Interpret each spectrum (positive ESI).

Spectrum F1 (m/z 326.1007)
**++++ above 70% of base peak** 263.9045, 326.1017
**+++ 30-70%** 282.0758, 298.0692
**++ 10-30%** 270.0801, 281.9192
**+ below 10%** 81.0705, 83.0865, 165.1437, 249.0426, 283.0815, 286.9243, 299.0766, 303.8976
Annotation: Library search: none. No formula scored well. Neutral losses: C2H4 to 298.0692. RT = 120 s

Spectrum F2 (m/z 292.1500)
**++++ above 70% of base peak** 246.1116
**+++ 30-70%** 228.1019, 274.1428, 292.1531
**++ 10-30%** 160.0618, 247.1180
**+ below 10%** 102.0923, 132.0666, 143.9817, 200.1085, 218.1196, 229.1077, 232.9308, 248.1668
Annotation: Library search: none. No formula scored well. RT = 161 s

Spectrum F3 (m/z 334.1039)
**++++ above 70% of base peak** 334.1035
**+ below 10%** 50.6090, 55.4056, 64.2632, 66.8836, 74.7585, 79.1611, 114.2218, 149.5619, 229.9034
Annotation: Ion formula C18H17NNaO4+; adduct and structure open. This ion alone may not settle the call. RT = 220 s

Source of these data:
Mass spectrometer: Q Exactive
Preparation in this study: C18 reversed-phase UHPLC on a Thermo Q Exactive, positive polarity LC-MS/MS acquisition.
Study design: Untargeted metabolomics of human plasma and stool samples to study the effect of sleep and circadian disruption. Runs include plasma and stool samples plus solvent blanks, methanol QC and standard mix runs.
Run details: method: C18 RP-UHPLC, positive mode, Q Exactive; run type: standard
Dataset: ONR HumanStudy
